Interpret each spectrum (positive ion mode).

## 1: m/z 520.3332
low abundance (≤ 10 %) | 90.063	129.104	131.072	134.089	173.130	201.123	207.114	221.137	503.302
less abundant (10–30 %) | 87.045 [C4H7O2+]	103.039 [C4H7O3+]	177.112 [C8H17O4+ (*CCOCCOCCOCCO)]
abundant (> 30 %) | 89.060 [C4H9O2+ (*CCOCCO)]	133.085 [C6H13O3+ (*CCOCCOCCO)]
ID: Likely undecaethylene glycol, OCCOCCOCCOCCOCCOCCOCCOCCOCCOCCOCCO (C22H46O12, [M+NH4]+). A better scan would help confirm this. Retention time: 3.2 min.
Structure candidates for C22H46O12 [M+NH4]+, most likely first: 0.79 undecaethylene glycol, OCCOCCOCCOCCOCCOCCOCCOCCOCCOCCOCCO; 0.05 CCOC(O)COCCOCCOCCOCCOCCOCCOCCOCCOCCO; 0.16 not listed

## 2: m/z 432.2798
low abundance (≤ 10 %) | 129.103	265.163
less abundant (10–30 %) | 134.090	415.253 [C18H39O10+]
abundant (> 30 %) | 89.060 [C4H9O2+ (*CCOCCO)]	133.086 [C6H13O3+ (*CCOCCOCCO)]	177.111
ID: Likely Nonaethylene glycol, OCCOCCOCCOCCOCCOCCOCCOCCOCCO (C18H38O10, [M+NH4]+). Likely class: Organooxygen compounds. Retention time: 2.9 min.
Structure candidates for C18H38O10 [M+NH4]+, most likely first: 0.85 Nonaethylene glycol, OCCOCCOCCOCCOCCOCCOCCOCCOCCO; 0.15 not listed

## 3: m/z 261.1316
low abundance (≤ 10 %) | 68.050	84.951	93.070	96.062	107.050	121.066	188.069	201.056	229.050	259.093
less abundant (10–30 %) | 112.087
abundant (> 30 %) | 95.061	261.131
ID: Low-mass fragments fit 121.066 C8H9O+, 112.087 C5H10N3+, 95.061 C5H7N2+, 93.070 C7H9+, 68.050 C4H6N+. Retention time: 0.9 min.

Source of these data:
Organism: Homo sapiens
Acquired on: maXis
Study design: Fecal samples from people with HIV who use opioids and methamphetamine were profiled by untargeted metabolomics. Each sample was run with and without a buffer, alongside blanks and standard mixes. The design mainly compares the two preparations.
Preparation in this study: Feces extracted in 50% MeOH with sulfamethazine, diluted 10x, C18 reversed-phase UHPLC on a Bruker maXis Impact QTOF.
Clinical group: HIV infection with opioid and methamphetamine addiction
Treatment: with buffer
Method: C18 RP-UHPLC, Bruker maXis Impact
Material: feces
Extract: 50% methanol
Project: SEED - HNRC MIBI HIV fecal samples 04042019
